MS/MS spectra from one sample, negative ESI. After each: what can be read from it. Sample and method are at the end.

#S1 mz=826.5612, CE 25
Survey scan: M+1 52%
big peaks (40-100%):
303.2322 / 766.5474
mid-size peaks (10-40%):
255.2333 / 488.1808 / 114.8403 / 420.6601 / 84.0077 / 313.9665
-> Probably PC 36:4, C44H80NO8P, as [M+HCOO]-. Retention 1421 s.

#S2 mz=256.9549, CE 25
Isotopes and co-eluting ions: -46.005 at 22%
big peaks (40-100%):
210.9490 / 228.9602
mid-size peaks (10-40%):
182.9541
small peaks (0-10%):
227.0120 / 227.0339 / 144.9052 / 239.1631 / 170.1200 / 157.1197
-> Reads as inorganic or metal-containing ion. Retention 1421 s.

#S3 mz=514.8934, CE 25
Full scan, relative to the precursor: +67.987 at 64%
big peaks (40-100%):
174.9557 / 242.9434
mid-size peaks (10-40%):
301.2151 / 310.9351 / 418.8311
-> Reads as inorganic or metal-containing ion. Retention 1421 s.

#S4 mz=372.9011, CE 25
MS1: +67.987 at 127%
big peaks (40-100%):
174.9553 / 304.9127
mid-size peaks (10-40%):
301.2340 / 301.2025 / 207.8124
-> Reads as inorganic or metal-containing ion. This scan alone may not settle the call. Retention 1421 s.

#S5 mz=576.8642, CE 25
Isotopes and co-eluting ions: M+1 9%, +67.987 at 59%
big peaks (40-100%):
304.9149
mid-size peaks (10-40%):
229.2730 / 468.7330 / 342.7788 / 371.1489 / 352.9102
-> Reads as inorganic or metal-containing ion. Retention 1421 s.

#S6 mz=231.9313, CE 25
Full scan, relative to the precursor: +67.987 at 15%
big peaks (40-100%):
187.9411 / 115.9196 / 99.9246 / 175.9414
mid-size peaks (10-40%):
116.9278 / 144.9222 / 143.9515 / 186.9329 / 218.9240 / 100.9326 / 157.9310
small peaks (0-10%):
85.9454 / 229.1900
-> Reads as inorganic or metal-containing ion. Retention 1422 s.

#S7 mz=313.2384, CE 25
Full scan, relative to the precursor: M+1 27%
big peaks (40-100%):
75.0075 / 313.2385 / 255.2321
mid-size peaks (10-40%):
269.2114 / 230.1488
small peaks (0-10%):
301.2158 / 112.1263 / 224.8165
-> Ion C18H33O4-, likely [M-H]- of C18H34O4; structure open. Retention 1422 s.

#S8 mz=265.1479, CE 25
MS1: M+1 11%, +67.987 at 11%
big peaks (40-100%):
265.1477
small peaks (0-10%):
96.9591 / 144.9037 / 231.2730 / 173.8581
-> Reads as inorganic or metal-containing ion. This scan alone may not settle the call. Retention 1422 s.

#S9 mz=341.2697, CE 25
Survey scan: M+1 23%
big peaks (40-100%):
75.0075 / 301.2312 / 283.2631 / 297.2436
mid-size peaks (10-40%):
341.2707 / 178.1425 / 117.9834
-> Composition C20H37O4-; not identified further. This scan alone may not settle the call. Retention 1423 s.

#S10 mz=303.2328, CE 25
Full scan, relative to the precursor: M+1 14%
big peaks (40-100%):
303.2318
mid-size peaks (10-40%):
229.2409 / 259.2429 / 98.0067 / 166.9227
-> Tentative composition C20H31O2-. This scan alone may not settle the call. Retention 1423 s.

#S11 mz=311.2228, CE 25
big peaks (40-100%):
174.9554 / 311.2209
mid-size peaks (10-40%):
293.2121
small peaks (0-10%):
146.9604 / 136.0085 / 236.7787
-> Tentative composition C18H31O4-. Some main peaks are unassigned, so the spectrum may be mixed. The spectrum may be mixed. Retention 1423 s.

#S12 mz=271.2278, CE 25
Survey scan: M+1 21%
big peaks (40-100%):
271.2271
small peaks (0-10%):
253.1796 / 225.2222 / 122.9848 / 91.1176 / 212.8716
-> Tentative composition C16H31O3-. Retention 1423 s.

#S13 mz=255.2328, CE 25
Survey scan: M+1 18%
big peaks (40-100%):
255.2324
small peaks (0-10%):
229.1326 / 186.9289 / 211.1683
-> Reads as inorganic or metal-containing ion. This scan alone may not settle the call. Retention 1424 s.

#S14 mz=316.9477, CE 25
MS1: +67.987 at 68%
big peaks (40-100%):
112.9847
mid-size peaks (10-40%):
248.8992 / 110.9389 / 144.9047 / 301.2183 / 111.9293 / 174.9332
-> Reads as inorganic or metal-containing ion. Retention 1424 s.

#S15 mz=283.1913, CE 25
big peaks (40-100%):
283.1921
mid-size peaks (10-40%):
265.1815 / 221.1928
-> Ion C16H27O4-, likely [M-H]- of C16H28O4; structure open. Class: Fatty Acyls. The spectrum may be mixed. Retention 1424 s.
Peak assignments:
283.1921: C16H27O4- (precursor)
265.1815: C16H25O3-

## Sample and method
Species: Mus musculus
Acquired on: Thermo Q Exactive Plus Orbitrap
Sample: method: negative mode, reversed phase C18; time: 3 h NAC; treatment: 24 h fasting then N-acetylcysteine; genotype: wild type; material: liver; chromatography: Reversed phase; ACQUITY UPLC CSH C18 (100 x 2.1mm,1.7um)
Project: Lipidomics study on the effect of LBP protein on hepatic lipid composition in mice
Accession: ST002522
